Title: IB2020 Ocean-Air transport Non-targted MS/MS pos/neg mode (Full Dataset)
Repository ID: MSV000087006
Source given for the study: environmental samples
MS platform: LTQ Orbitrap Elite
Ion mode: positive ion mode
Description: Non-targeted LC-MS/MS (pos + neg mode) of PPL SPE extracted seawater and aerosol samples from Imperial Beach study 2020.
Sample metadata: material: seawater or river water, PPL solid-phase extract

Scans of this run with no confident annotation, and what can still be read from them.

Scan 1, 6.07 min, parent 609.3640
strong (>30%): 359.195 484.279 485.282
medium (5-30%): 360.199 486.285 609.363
Best ion formula, uncertain: C34H49N4O6+. Class: Tetrapyrroles and derivatives.
Assigned peaks: m/z 359.195 C20H27N2O4+ | m/z 484.279 C27H38N3O5+ | m/z 609.363 C34H49N4O6+ (precursor)

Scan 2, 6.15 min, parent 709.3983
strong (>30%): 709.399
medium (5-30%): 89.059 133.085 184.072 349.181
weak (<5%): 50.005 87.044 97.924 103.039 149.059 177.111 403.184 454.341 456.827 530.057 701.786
By mass alone: 133.085 C6H13O3+, 103.039 C4H7O3+, 89.059 C4H9O2+, 87.044 C4H7O2+. Often a marker: 133.085 (polyethylene glycol unit), 89.059 (polyethylene glycol unit); isomers are possible.

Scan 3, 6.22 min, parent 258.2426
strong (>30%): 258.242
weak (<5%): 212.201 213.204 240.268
Best ion formula, uncertain: C15H32NO2+. This scan alone may not settle the call.

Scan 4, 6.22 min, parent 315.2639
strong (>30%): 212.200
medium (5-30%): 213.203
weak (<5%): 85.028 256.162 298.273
Best ion formula, uncertain: C17H35N2O3+.
Structure candidates, most likely first: carboxymethyl-[3-(decanoylamino)propyl]-dimethylazanium, CCCCCCCCCC(=O)NCCC[N+](C)(C)CC(=O)O as [M]+ 0.12 | 2-[3-(decanoylamino)propyl-dimethylazaniumyl]acetate, CCCCCCCCCC(=O)NCCC[N+](C)(C)CC(=O)[O-] as [M+H]+ 0.05 | other 0.83
Assigned peaks: m/z 85.028 C4H5O2+ | m/z 212.200 C13H26NO+

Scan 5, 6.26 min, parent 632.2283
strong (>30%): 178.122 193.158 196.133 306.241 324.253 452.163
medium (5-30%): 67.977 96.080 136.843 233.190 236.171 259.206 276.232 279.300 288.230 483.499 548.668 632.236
Precursor loses C6H12O6 to 452.163. By mass alone: 96.080 C6H10N+.

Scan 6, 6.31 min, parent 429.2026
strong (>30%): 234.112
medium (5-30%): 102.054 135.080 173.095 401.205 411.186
Ion C23H29N2O6+, likely [M+H]+ of C23H28N2O6; structure open.
Structure candidates for C23H28N2O6 [M+H]+, most likely first: CC(C)(c1ccc(OCC(O)CNC=O)cc1)c1ccc(OCC2CNC(=O)O2)cc1 (in silico) 0.15 | other 0.85
Assigned peaks: m/z 102.054 C4H8NO2+ | m/z 135.080 C9H11O+ | m/z 173.095 C12H13O+ | m/z 234.112 C13H16NO3+ | m/z 401.205 C22H29N2O5+ (CO lost)

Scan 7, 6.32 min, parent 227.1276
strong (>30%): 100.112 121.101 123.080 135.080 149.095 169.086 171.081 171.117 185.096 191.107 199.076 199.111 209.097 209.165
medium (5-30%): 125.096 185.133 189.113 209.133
Best ion formula, uncertain: C12H19O4+.

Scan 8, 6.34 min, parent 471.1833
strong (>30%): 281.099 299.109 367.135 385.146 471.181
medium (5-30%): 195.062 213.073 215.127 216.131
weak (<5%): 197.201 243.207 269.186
[M+Na]+ of C20H32O11, probably CC(O)CC(=O)OC(C)CC(=O)OC(C)CC(=O)OC(C)CC(=O)OC(C)CC(=O)O. Class: Carboxylic acids and derivatives.
Structure candidates for C20H32O11 [M+Na]+, most likely first: CC(O)CC(=O)OC(C)CC(=O)OC(C)CC(=O)OC(C)CC(=O)OC(C)CC(=O)O 0.76 | other 0.24
Assigned peaks: m/z 195.062 C8H12NaO4+ | m/z 213.073 C8H14NaO5+ | m/z 215.127 C11H19O4+ | m/z 269.186 C17H26NaO+ | m/z 281.099 C12H18NaO6+ | m/z 299.109 C12H20NaO7+ | m/z 367.135 C16H24NaO8+ | m/z 385.146 C16H26NaO9+ (C4H6O2 lost) | m/z 471.181 C20H32NaO11+ (precursor)

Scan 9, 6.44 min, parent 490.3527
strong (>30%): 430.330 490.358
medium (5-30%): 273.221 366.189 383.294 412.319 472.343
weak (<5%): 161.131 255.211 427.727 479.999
Formula candidates: C29H48NO5+ (score 0.95, explains 56%). If C29H48NO5+: fragments: 430.330 C27H44NO3+, 412.319 C27H42NO2+, 383.294 C26H39O2+, 273.221 C19H29O+, 255.211 C19H27+. Precursor loses C2H4O2 to 430.330.

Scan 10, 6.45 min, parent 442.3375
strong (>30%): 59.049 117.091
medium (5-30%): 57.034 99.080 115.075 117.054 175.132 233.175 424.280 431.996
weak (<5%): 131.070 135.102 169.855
[M+NH4]+ of C21H44O8, probably PPG (7), CC(O)COC(C)COC(C)COC(C)COC(C)COC(C)COC(C)CO. Class: Organooxygen compounds.
Structure candidates for C21H44O8 [M+NH4]+, most likely first: PPG (7), CC(O)COC(C)COC(C)COC(C)COC(C)COC(C)COC(C)CO 0.84 | CC(O)COCC(C)OCC(C)OCC(C)OCC(C)OCC(C)OCC(C)O 0.03 | other 0.13
Assigned peaks: m/z 57.034 C3H5O+ | m/z 59.049 C3H7O+ | m/z 99.080 C6H11O+ | m/z 115.075 C6H11O2+ | m/z 117.054 C5H9O3+ | m/z 117.091 C6H13O2+ | m/z 131.070 C6H11O3+ | m/z 175.132 C9H19O3+

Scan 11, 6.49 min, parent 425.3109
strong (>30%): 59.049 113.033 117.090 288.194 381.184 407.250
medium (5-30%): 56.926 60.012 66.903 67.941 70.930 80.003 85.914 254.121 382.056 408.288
Best ion formula, uncertain: C21H45O8+.

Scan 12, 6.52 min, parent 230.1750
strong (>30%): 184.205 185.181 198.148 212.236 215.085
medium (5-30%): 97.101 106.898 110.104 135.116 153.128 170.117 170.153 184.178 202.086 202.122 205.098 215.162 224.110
Best ion formula, uncertain: C12H24NO3+.

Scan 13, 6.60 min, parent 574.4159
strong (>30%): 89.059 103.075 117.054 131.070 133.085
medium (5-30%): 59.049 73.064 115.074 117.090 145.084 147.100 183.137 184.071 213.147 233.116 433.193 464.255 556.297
Ion C27H60NO11+, likely [M+NH4]+ of C27H56O11; structure open.
Assigned peaks: m/z 59.049 C3H7O+ | m/z 73.064 C4H9O+ | m/z 89.059 C4H9O2+ | m/z 103.075 C5H11O2+ | m/z 115.074 C6H11O2+ | m/z 117.054 C5H9O3+ | m/z 117.090 C6H13O2+ | m/z 131.070 C6H11O3+ | m/z 133.085 C6H13O3+ | m/z 145.084 C7H13O3+ | m/z 147.100 C7H15O3+ | m/z 183.137 C11H19O2+ | m/z 233.116 C14H17O3+

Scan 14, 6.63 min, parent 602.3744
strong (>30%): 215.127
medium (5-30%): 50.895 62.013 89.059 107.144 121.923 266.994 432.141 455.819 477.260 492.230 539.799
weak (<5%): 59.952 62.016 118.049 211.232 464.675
Ion C27H56NO13+, likely [M+NH4]+ of C27H52O13; structure open. This scan alone may not settle the call.
Structure candidates for C27H52O13 [M+NH4]+, most likely first: O=C(O)CCCCCCCC(=O)OCCOCCOCCOCCOCCOCCOCCOCCOCCO (in silico) 0.12 | COC(=O)CCCCCCC(=O)OCCOCCOCCOCCOCCOCCOCCOCCOCCO (in silico) 0.03 | other 0.85
Assigned peaks: m/z 89.059 C4H9O2+ | m/z 215.127 C11H19O4+

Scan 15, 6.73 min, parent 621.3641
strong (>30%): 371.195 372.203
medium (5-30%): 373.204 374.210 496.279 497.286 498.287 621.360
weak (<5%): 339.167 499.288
Ion C35H49N4O6+, likely [M+H]+ of C35H48N4O6; structure open. Class: Tetrapyrroles and derivatives.
Structure candidates for C35H48N4O6 [M+H]+, most likely first: CCC1=C(C)C(Cc2[nH]c(C=C3N=C(CC4NC(=O)C(C)C4CC)C(C)=C3CCC(=O)OC)c(CCC(=O)OC)c2C)NC1=O (in silico) 0.18 | other 0.82
Assigned peaks: m/z 371.195 C21H27N2O4+ | m/z 372.203 C21H28N2O4+• | m/z 496.279 C28H38N3O5+ | m/z 621.360 C35H49N4O6+ (precursor)

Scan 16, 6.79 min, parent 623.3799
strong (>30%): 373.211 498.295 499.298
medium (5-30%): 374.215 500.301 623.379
Best ion formula, uncertain: C35H51N4O6+.
Assigned peaks: m/z 373.211 C21H29N2O4+ | m/z 498.295 C28H40N3O5+ | m/z 623.379 C35H51N4O6+ (precursor)

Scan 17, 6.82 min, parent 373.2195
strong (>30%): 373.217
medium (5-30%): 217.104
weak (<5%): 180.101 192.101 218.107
Ion C17H34NaO7+, likely [M+Na]+ of C17H34O7; structure open. This scan alone may not settle the call.
Assigned peaks: m/z 217.104 C8H18NaO5+ | m/z 373.217 C17H34NaO7+ (precursor)

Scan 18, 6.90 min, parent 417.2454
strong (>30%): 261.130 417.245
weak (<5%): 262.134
Ion C19H38NaO8+, likely [M+Na]+ of C19H38O8; structure open.
Assigned peaks: m/z 261.130 C10H22NaO6+ | m/z 417.245 C19H38NaO8+ (precursor)

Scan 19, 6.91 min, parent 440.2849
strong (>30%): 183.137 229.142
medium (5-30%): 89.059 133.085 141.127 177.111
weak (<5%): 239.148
Ion C20H42NO9+, likely [M+NH4]+ of C20H38O9; structure open.
Structure candidates for C20H38O9 [M+NH4]+, most likely first: O=C(O)CCCCCCCCC(=O)OCCOCCOCCOCCOCCO 0.48 | other 0.52
Assigned peaks: m/z 89.059 C4H9O2+ | m/z 133.085 C6H13O3+ | m/z 141.127 C9H17O+ | m/z 177.111 C8H17O4+ | m/z 183.137 C11H19O2+ | m/z 229.142 C12H21O4+

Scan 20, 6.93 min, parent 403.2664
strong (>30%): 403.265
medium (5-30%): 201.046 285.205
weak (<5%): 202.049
Composition C19H40NaO7+; not identified further. This ion alone may not settle the call.

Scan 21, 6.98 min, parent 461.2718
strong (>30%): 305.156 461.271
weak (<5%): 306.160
Best ion formula, uncertain: C21H42NaO9+.
Assigned peaks: m/z 305.156 C12H26NaO7+ | m/z 461.271 C21H42NaO9+ (precursor)

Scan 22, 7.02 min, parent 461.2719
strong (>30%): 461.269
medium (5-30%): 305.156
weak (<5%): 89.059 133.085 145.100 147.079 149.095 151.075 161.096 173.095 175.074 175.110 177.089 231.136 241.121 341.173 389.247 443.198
Ion C21H42NaO9+, likely [M+Na]+ of C21H42O9; structure open. This ion alone may not settle the call.
Assigned peaks: m/z 89.059 C4H9O2+ | m/z 133.085 C6H13O3+ | m/z 145.100 C11H13+ | m/z 147.079 C10H11O+ | m/z 149.095 C10H13O+ | m/z 151.075 C9H11O2+ | m/z 161.096 C11H13O+ | m/z 173.095 C12H13O+ | m/z 175.074 C11H11O2+ | m/z 175.110 C12H15O+ | m/z 231.136 C15H19O2+ | m/z 241.121 C16H17O2+ | m/z 305.156 C12H26NaO7+ | m/z 461.269 C21H42NaO9+ (precursor)

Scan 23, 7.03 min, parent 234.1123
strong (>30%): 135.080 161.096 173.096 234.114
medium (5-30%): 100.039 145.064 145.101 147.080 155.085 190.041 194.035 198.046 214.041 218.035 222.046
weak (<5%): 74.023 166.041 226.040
Formula candidates: C13H16NO3+ (score 0.63, explains 60%). If right, neutral C13H15NO3, [M+H]+. If C13H16NO3+: peaks explained: 173.096 C12H13O+, 161.096 C11H13O+, 155.085 C12H11+, 147.080 C10H11O+, 145.101 C11H13+, 145.064 C10H9O+, 135.080 C9H11O+, 100.039 C4H6NO2+, 74.023 C2H4NO2+.

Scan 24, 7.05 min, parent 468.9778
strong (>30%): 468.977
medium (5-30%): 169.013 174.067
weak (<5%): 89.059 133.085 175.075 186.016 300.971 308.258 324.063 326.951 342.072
By mass alone: 133.085 C6H13O3+, 89.059 C4H9O2+.

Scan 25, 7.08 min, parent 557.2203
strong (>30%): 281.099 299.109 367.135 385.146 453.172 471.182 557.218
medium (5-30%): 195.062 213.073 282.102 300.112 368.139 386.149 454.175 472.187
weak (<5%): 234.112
[M+Na]+ of C24H38O13, probably CC(O)CC(=O)OC(C)CC(=O)OC(C)CC(=O)OC(C)CC(=O)OC(C)CC(=O)OC(C)CC(=O)O. Class: Carboxylic acids and derivatives.
Structure candidates for C24H38O13 [M+Na]+, most likely first: CC(O)CC(=O)OC(C)CC(=O)OC(C)CC(=O)OC(C)CC(=O)OC(C)CC(=O)OC(C)CC(=O)O 0.79 | other 0.21
Assigned peaks: m/z 195.062 C8H12NaO4+ | m/z 213.073 C8H14NaO5+ | m/z 281.099 C12H18NaO6+ | m/z 299.109 C12H20NaO7+ | m/z 367.135 C16H24NaO8+ | m/z 385.146 C16H26NaO9+ | m/z 453.172 C20H30NaO10+ | m/z 471.182 C20H32NaO11+ (C4H6O2 lost) | m/z 557.218 C24H38NaO13+ (precursor)
